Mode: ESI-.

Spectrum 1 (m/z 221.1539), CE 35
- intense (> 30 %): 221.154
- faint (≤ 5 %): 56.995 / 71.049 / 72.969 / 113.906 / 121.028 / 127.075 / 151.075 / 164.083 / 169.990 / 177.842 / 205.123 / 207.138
Best ion formula, uncertain: C14H21O2-. This scan alone may not settle the call. tR 10 s.

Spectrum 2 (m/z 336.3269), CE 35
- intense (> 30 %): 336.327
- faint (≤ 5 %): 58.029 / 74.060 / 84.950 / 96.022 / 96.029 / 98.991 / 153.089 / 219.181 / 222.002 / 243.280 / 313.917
Best ion formula, uncertain: C22H42NO-. This scan alone may not settle the call. tR 28 s.

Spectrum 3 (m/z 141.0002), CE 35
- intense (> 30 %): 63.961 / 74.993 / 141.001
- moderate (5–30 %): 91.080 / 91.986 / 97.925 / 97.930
Reads as inorganic or metal-containing ion. This scan alone may not settle the call. Estimated probability 0.78. tR 12 s.

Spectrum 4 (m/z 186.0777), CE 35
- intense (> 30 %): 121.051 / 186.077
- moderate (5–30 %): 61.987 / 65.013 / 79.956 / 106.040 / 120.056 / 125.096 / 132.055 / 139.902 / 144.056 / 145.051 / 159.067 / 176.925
Best ion formula, uncertain: C9H8N5-. This scan alone may not settle the call. tR 8 s.

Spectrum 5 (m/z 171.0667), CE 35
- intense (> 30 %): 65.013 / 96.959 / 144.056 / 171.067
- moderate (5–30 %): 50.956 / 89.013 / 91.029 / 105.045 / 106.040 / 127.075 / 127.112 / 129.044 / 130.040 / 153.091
Best ion formula, uncertain: C9H7N4-. This spectrum alone may not be enough to confirm it. tR 7 s.

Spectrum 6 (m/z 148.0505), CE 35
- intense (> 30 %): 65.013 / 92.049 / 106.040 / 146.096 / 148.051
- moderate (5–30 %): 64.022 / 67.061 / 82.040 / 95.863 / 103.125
Precursor loses C2H2O to 106.040. tR 29 s.

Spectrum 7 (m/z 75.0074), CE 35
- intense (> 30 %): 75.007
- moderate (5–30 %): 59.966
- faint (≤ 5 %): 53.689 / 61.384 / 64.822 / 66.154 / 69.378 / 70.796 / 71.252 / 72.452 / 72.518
Reads as inorganic or metal-containing ion. This scan alone may not settle the call. Estimated probability 0.78. tR 7 s.

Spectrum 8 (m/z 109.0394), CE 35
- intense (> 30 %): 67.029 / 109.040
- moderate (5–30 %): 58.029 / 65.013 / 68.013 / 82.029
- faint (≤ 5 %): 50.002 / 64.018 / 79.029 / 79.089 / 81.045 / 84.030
Precursor loses HCN to 82.029, C2H2O to 67.029. tR 25 s.

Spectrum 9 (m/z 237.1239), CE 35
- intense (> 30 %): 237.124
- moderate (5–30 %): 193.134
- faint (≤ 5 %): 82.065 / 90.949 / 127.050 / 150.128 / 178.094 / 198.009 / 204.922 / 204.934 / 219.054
The ion is C12H17N2O3-. This scan alone may not settle the call. tR 15 s.

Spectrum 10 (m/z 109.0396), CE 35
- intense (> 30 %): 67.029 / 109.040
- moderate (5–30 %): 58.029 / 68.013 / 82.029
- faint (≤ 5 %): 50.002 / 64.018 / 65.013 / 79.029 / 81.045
Precursor loses HCN to 82.029, C2H2O to 67.029. tR 2 s.

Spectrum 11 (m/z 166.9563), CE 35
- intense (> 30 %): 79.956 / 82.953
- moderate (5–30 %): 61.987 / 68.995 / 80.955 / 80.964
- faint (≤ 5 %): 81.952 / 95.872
Reads as inorganic or metal-containing ion. Estimated probability 0.80. tR 28 s.

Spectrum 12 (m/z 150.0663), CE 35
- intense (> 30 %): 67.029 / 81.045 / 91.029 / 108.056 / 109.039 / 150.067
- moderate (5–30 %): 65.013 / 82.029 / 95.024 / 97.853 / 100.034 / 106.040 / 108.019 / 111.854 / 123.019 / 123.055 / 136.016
Precursor loses HCN to 123.055, C2H2O to 108.056, C3H6 to 108.019. tR 6 s.

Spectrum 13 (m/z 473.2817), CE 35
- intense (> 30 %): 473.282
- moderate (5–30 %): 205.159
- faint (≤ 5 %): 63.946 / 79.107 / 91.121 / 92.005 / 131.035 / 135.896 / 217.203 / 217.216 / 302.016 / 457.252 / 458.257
Best ion formula, uncertain: C28H42O4P-. This scan alone may not settle the call. tR 6 s.

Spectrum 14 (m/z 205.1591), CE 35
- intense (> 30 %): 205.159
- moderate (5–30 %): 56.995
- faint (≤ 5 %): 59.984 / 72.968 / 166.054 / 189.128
Best ion formula, uncertain: C14H21O-. May be an in-source fragment. tR 29 s.

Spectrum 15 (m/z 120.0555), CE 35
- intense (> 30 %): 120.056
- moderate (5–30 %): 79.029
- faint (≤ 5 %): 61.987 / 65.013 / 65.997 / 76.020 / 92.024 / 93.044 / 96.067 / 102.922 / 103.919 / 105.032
Precursor loses HCN to 93.044, C2H4 to 92.024. tR 4 s.

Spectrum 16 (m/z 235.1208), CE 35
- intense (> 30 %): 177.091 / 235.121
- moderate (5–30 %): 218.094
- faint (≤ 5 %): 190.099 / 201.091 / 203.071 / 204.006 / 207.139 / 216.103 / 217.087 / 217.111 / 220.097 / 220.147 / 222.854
Precursor loses NH3 to 218.094, H2O to 217.111. tR 16 s.

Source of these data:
Acquired on: Q Exactive
Run type: blank
Method: HILIC negative mode DDA
Study: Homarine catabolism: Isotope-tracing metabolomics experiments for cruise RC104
